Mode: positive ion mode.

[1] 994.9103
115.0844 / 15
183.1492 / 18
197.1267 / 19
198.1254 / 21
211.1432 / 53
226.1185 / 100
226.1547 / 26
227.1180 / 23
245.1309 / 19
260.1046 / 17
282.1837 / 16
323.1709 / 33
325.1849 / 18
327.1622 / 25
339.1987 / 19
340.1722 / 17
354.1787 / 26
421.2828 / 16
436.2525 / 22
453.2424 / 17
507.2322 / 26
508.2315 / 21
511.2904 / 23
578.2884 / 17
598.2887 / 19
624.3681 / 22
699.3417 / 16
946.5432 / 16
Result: No annotation. Retention time: 5.0 min.

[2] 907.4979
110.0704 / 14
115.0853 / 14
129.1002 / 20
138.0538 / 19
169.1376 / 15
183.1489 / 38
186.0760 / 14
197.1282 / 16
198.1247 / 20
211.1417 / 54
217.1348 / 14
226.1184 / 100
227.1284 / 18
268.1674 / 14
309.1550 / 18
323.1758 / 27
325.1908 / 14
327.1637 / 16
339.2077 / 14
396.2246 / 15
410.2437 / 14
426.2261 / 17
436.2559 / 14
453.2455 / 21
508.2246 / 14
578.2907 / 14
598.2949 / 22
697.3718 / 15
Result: By mass alone: 115.0853 C5H11N2O+, 110.0704 C5H8N3+. Retention time: 5.0 min.

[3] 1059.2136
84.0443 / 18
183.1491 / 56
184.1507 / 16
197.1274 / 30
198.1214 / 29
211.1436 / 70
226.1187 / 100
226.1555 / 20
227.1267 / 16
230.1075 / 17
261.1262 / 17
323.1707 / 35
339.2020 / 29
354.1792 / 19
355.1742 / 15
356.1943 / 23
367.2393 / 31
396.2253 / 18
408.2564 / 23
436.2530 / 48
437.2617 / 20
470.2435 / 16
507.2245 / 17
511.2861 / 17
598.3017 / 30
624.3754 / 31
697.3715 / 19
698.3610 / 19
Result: By mass alone: 84.0443 C4H6NO+. Retention time: 5.1 min.

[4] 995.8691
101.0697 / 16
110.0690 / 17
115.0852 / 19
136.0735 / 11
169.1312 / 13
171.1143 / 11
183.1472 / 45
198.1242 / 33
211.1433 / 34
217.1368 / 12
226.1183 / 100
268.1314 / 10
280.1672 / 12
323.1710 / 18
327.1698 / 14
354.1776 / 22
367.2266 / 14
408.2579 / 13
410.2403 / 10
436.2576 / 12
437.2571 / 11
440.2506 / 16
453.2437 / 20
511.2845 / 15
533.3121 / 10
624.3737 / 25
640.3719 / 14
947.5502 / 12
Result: Tentative composition C63H115N2O6+. This ion alone may not settle the call. Estimated probability 0.56. Retention time: 5.1 min.
Annotated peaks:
436.2576: C28H36O4+•
410.2403: C21H34N2O6+•
367.2266: C24H31O3+
354.1776: C17H26N2O6+•
327.1698: C19H23N2O3+
323.1710: C17H25NO5+•
280.1672: C19H22NO+
268.1314: C17H18NO2+
226.1183: C12H18O4+•
211.1433: C11H19N2O2+
115.0852: C5H11N2O+
101.0697: C4H9N2O+

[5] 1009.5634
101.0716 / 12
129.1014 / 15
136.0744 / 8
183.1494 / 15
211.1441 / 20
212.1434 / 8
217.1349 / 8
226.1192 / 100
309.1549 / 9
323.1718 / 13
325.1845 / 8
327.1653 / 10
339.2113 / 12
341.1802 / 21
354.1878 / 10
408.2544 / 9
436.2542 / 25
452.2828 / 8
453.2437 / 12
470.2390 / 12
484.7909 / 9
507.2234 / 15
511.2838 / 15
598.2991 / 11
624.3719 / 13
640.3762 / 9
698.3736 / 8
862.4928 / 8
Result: Tentative composition C52H73N12O9+. Likely class: Carboxylic acids and derivatives. Estimated probability 0.52. Retention time: 5.1 min.
Annotated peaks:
408.2544: C15H34N7O6+
212.1434: C15H18N+
211.1441: C11H19N2O2+
183.1494: C10H19N2O+
136.0744: C8H10NO+
129.1014: C6H13N2O+

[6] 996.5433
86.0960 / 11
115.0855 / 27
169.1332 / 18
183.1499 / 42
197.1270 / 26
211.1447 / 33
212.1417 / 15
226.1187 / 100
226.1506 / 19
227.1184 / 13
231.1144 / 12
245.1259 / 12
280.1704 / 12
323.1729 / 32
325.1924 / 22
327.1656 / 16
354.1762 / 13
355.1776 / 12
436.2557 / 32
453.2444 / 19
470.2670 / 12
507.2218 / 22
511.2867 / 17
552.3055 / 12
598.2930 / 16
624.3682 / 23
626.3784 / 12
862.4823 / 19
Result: By mass alone: 169.1332 C9H17N2O+, 115.0855 C5H11N2O+, 86.0960 C5H12N+. Retention time: 5.1 min.

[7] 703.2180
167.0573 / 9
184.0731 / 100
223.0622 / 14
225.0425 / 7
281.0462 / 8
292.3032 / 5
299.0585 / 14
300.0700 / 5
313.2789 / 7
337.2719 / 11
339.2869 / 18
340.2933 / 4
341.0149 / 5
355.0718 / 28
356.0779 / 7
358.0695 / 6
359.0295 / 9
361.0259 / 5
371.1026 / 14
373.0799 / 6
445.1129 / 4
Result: Reads as siloxane background ion. A better scan would help confirm this. Estimated probability 0.91. Retention time: 9.6 min.

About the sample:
Species: Homo sapiens
Mass spectrometer: maXis
Study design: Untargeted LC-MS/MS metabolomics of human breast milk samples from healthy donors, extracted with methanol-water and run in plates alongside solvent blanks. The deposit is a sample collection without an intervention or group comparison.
Run details: extract: methanol-water (4:1); material: breast milk; clinical group: healthy; method: positive ESI, C18 RP-UPLC, maXis Impact, 10 uL injection
